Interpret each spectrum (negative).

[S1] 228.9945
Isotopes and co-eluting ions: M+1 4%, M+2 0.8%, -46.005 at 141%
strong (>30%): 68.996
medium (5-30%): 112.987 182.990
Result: Ion formula probably C4H3F6O4-. RT 19.1 min. Energy setting: 53.
Peak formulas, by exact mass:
182.990 = C3HF6O2-
68.996 = CF3-

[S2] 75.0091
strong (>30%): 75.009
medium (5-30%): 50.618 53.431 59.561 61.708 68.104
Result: Ion formula probably C2H3O3-. A better scan would help confirm this. RT 19.1 min. Energy setting: 53.

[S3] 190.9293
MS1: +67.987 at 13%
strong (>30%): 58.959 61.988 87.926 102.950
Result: Likely inorganic or metal-containing ion. RT 19.1 min. Energy setting: 53.

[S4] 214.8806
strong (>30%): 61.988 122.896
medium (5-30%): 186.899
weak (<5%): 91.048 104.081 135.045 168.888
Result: Likely inorganic or metal-containing ion. RT 19.2 min. Energy setting: 53.

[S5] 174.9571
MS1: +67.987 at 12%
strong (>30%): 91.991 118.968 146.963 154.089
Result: Likely inorganic or metal-containing ion. A better scan would help confirm this. RT 19.2 min. Energy setting: 53.

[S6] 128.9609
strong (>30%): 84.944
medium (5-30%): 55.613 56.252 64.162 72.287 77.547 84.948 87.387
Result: Likely inorganic or metal-containing ion. A better scan would help confirm this. The spectrum may be mixed. RT 19.2 min. Energy setting: 53.

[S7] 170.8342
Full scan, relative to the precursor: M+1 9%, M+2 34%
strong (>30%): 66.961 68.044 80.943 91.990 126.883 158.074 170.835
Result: Likely inorganic or metal-containing ion. A better scan would help confirm this. RT 19.3 min. Energy setting: 53.

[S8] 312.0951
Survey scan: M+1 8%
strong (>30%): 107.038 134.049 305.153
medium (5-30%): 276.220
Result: Ion formula probably C11H14N5O6-. RT 19.3 min. Energy setting: 53.
Candidates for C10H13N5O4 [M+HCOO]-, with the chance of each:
Adenosine, Nc1ncnc2c1ncn2C1OC(CO)C(O)C1O 0.30
none of these 0.70
Peak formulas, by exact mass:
134.049 = C7H6N2O-•
107.038 = C6H5NO-•

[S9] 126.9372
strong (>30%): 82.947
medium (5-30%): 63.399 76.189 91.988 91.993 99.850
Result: Likely inorganic or metal-containing ion. A better scan would help confirm this. RT 19.3 min. Energy setting: 53.

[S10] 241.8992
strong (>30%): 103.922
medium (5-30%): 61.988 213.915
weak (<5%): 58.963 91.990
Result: Likely inorganic or metal-containing ion. RT 19.3 min. Energy setting: 53.

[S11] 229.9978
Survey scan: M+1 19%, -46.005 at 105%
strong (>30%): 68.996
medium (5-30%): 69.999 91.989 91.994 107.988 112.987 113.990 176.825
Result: Ion formula probably C4H3F6O4-. What was isolated is the M+1 isotope of that ion. RT 19.3 min. Energy setting: 53.

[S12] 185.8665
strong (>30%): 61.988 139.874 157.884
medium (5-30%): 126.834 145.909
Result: Likely inorganic or metal-containing ion. RT 19.3 min. Energy setting: 53.

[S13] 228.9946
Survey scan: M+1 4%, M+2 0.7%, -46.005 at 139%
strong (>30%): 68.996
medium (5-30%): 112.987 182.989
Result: Ion formula probably C4H3F6O4-. RT 19.4 min. Energy setting: 53.
Peak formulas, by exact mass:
182.989 = C3HF6O2-
68.996 = CF3-

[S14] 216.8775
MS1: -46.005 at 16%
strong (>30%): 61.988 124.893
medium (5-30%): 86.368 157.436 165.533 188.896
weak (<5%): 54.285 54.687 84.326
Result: Likely inorganic or metal-containing ion. RT 19.4 min. Energy setting: 53.

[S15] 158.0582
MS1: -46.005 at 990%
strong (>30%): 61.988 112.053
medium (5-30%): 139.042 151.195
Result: Ion formula probably C3H13NO4P-. A better scan would help confirm this. RT 19.5 min. Energy setting: 53.

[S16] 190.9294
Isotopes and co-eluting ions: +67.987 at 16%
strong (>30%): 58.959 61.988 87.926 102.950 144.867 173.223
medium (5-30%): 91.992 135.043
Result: Likely inorganic or metal-containing ion. RT 19.5 min. Energy setting: 53.

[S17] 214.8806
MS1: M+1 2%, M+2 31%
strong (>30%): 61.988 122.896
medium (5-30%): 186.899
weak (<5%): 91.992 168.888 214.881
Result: Likely inorganic or metal-containing ion. RT 19.6 min. Energy setting: 53.

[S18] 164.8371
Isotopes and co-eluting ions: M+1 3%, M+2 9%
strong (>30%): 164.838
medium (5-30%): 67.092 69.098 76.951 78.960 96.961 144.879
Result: Likely inorganic or metal-containing ion. RT 19.6 min. Energy setting: 53.

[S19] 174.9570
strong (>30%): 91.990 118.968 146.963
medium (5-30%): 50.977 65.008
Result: Likely inorganic or metal-containing ion. A better scan would help confirm this. RT 19.6 min. Energy setting: 53.

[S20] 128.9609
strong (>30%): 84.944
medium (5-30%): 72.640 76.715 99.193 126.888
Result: Likely inorganic or metal-containing ion. A better scan would help confirm this. The spectrum may be mixed. RT 19.6 min. Energy setting: 53.

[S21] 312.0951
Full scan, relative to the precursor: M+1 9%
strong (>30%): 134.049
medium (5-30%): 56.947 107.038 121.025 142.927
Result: Ion formula probably C11H14N5O6-. RT 19.7 min. Energy setting: 53.
Candidates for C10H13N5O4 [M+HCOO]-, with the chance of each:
Adenosine, Nc1ncnc2c1ncn2C1OC(CO)C(O)C1O 0.30
none of these 0.70
Peak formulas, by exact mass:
134.049 = C7H6N2O-•
121.025 = C2H5N2O4-
107.038 = C6H5NO-•

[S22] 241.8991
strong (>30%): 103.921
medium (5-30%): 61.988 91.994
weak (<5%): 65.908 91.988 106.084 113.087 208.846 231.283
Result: Likely inorganic or metal-containing ion. A better scan would help confirm this. RT 19.8 min. Energy setting: 53.

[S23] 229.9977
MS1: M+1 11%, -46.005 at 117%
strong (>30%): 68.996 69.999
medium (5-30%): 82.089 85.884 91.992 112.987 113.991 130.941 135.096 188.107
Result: Ion formula probably C4H3F6O4-. What was isolated is the M+1 isotope of that ion. RT 19.8 min. Energy setting: 53.

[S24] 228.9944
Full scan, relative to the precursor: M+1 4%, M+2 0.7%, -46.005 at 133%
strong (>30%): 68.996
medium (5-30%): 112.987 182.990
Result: Ion formula probably C4H3F6O4-. RT 19.8 min. Energy setting: 53.
Peak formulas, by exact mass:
182.990 = C3HF6O2-
68.996 = CF3-

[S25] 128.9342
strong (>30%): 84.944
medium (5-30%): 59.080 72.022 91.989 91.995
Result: Likely inorganic or metal-containing ion. A better scan would help confirm this. The spectrum may be mixed. RT 19.8 min. Energy setting: 53.

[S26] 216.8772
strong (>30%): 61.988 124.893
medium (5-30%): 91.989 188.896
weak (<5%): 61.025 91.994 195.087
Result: Likely inorganic or metal-containing ion. RT 19.9 min. Energy setting: 53.

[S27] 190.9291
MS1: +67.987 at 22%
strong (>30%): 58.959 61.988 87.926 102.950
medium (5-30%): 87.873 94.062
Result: Likely inorganic or metal-containing ion. RT 19.9 min. Energy setting: 53.

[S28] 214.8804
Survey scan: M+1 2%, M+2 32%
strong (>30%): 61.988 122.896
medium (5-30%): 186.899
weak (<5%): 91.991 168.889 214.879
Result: Likely inorganic or metal-containing ion. RT 20.0 min. Energy setting: 53.

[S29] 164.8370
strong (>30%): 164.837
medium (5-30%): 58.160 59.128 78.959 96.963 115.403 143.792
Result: Likely inorganic or metal-containing ion. A better scan would help confirm this. RT 20.0 min. Energy setting: 53.

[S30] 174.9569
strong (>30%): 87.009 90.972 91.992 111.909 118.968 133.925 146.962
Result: Likely inorganic or metal-containing ion. RT 20.0 min. Energy setting: 53.

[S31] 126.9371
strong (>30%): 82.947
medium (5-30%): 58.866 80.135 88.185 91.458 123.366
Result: Likely inorganic or metal-containing ion. A better scan would help confirm this. RT 20.1 min. Energy setting: 53.

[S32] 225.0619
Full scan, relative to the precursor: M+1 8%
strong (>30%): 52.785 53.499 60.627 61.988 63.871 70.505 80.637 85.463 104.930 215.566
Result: Ion formula probably C7H13O8-. This ion alone may not settle the call. Much of the strong signal is not assigned to this ion. RT 20.1 min. Energy setting: 53.

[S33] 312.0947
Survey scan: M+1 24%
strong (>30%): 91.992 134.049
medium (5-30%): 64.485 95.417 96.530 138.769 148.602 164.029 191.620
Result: Tentatively Adenosine, Nc1ncnc2c1ncn2C1OC(CO)C(O)C1O or a related isomer (C10H13N5O4, [M+HCOO]-). Much of the strong signal is not assigned to this ion. RT 20.2 min. Energy setting: 53.

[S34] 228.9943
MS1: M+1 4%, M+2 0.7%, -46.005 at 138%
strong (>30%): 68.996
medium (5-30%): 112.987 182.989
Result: Ion formula probably C4H3F6O4-. RT 20.2 min. Energy setting: 53.
Peak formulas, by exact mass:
182.989 = C3HF6O2-
68.996 = CF3-

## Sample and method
Sample origin: Mus musculus
Acquired on: Thermo Q Exactive Orbitrap
This injection: treatment: vehicle (saline); time: 4 h after injection; material: duodenum intestinal content; sample source: Intestinal content; chromatography: HILIC; Merck SeQuant ZIC-HILIC (150 x 2.1 mm, 5 µm); treatment group: Vehicle
Data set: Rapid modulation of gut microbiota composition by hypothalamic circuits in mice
